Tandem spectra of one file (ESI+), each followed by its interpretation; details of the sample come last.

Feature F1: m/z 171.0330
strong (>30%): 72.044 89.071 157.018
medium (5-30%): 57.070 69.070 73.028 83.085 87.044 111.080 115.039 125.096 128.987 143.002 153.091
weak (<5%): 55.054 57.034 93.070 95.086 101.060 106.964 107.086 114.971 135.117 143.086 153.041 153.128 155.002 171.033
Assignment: Probably not a sample metabolite as such: calcium adduct ion, CaC6H11O3+. Estimated probability 0.57. RT = 0.4 min

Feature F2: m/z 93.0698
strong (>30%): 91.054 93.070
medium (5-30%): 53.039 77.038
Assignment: Ion formula C7H9+; adduct and structure open. RT = 0.5 min

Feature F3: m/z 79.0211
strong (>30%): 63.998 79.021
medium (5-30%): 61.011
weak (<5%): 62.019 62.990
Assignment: Mass differences fit H2O to 61.011. C2H6OS, seen as [M+H]+; assigned to Dimethyl sulfoxide, C[S+](C)[O-]. Estimated probability 0.90. RT = 0.5 min.
Ranked candidates for C2H6OS [M+H]+: Dimethyl sulfoxide, C[S+](C)[O-], p=90% | something else, p=10%

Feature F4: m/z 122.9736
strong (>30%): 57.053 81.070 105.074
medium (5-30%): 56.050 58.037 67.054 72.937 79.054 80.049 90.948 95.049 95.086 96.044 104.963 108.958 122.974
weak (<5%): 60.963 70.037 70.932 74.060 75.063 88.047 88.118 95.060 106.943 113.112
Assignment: Mass differences fit CH4O to 90.948. Formula: undetermined. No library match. RT = 0.5 min

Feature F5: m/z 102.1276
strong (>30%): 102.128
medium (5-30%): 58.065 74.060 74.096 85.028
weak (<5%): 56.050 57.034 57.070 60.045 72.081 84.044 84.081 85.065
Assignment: Mass differences fit C2H4 to 74.096, C2H7N to 57.070. Tentatively Triethylamine, CCN(CC)CC (C6H15N, [M+H]+). Likely class: Organonitrogen compounds. Estimated probability 0.56. RT = 0.5 min.
Ranked candidates for C6H15N [M+H]+: Triethylamine, CCN(CC)CC, p=56% | something else, p=44%

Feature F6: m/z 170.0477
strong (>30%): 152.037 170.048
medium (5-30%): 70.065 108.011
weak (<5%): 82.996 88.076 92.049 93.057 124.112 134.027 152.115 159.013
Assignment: Mass differences fit H2O to 152.037. Tentatively 2-(2-hydroxyethylamino)ethanesulfonic acid, O=S(=O)(O)CCNCCO (C4H11NO4S, [M+H]+). Likely class: Organic sulfonic acids and derivatives. Estimated probability 0.58. RT = 0.5 min.
Ranked candidates for C4H11NO4S [M+H]+: 2-(2-hydroxyethylamino)ethanesulfonic acid, O=S(=O)(O)CCNCCO, p=58% | something else, p=42%

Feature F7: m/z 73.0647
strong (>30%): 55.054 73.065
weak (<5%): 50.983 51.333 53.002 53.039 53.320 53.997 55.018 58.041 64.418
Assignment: Mass differences fit H2O to 55.054. C4H9O+; most likely C4H8O as [M+H]+. No structure assigned. Likely class: Organooxygen compounds. Estimated probability 0.95. RT = 0.6 min.
Ranked candidates for C4H8O [M+H]+: Butanone, CCC(C)=O, p=47% | 2-methylpropanal, CC(C)C=O, p=11% | something else, p=42%

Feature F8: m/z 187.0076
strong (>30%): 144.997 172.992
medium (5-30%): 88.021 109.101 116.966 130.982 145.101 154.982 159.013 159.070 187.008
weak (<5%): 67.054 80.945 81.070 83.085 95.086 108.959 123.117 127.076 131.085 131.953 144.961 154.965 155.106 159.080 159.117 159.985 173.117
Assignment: Mass differences fit C2H2O to 144.997. Formula: undetermined. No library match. RT = 0.6 min

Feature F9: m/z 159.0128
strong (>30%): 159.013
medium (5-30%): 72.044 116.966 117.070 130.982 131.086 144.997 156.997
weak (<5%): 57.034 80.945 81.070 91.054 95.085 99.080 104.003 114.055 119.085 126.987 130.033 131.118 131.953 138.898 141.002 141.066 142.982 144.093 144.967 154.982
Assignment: Mass differences fit C2H4 to 130.982, C3H6 to 116.966. By mass alone: 57.034 C3H5O+. Formula: undetermined. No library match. RT = 0.6 min

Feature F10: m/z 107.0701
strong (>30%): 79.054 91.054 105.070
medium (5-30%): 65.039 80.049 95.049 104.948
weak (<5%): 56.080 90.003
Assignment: Formula: undetermined. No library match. RT = 0.6 min

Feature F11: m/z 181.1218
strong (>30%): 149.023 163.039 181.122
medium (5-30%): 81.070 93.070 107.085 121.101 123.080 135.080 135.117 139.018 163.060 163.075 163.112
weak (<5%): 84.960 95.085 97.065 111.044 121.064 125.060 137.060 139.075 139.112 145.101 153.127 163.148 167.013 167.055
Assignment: Mass differences fit H2O to 163.112, CH2O2 to 135.117, C2H6O to 135.080, C2H4O2 to 121.101. Ion formula C11H17O2+; adduct and structure open. RT = 0.6 min

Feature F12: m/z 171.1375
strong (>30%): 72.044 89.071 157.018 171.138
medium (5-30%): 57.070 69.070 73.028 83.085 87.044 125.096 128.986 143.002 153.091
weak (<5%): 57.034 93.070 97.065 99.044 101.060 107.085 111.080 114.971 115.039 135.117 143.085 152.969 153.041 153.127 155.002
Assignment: C10H19O2+; most likely C10H18O2 as [M+H]+. No structure assigned. RT = 0.6 min

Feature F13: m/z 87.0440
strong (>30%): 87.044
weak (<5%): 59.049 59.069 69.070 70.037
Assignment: Mass differences fit CO to 59.049. C4H7O2+; most likely C4H6O2 as [M+H]+. No structure assigned. RT = 0.6 min

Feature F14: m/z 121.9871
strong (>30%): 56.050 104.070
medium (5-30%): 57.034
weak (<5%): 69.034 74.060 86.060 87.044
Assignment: Formula: undetermined. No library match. RT = 0.7 min

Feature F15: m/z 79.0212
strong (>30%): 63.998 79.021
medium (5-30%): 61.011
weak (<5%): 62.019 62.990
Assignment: Mass differences fit H2O to 61.011. C2H6OS, seen as [M+H]+; assigned to Dimethyl sulfoxide, C[S+](C)[O-]. Estimated probability 0.90. RT = 0.7 min.
Ranked candidates for C2H6OS [M+H]+: Dimethyl sulfoxide, C[S+](C)[O-], p=90% | something else, p=10%

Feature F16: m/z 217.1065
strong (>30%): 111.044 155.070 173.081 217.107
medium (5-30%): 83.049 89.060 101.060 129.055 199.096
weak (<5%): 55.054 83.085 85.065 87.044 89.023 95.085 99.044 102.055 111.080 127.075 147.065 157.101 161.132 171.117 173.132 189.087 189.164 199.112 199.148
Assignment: [M+H]+ of C10H16O5; a weak lead is Lactone G (AA-DEG), O=C1CCCCC(=O)OCCOCCO1 or something close to it. Estimated probability 0.62. RT = 0.7 min.
Ranked candidates for C10H16O5 [M+H]+: Lactone G (AA-DEG), O=C1CCCCC(=O)OCCOCCO1, p=47% | something else, p=53%

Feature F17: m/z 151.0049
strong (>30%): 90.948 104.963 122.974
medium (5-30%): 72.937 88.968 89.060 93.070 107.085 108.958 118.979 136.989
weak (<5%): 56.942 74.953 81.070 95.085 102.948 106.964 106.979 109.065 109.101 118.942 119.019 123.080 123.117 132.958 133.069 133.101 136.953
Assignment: Reads as inorganic or metal-containing ion. Estimated probability 0.80. RT = 0.7 min

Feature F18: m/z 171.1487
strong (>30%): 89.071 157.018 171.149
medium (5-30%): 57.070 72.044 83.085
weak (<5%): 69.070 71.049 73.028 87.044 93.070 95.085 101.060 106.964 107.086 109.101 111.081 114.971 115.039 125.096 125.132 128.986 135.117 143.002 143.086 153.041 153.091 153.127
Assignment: Best ion formula, uncertain: C9H19N2O+. Estimated probability 0.81. RT = 0.7 min

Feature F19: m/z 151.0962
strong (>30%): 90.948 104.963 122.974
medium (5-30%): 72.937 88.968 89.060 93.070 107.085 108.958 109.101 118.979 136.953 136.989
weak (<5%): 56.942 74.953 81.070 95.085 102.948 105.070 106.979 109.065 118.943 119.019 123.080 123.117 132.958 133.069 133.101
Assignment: C6H15O4+; most likely C6H14O4 as [M+H]+. No structure assigned. Some main peaks are unassigned, so the spectrum may be mixed. RT = 0.7 min

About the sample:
Instrument: Q Exactive HF
Preparation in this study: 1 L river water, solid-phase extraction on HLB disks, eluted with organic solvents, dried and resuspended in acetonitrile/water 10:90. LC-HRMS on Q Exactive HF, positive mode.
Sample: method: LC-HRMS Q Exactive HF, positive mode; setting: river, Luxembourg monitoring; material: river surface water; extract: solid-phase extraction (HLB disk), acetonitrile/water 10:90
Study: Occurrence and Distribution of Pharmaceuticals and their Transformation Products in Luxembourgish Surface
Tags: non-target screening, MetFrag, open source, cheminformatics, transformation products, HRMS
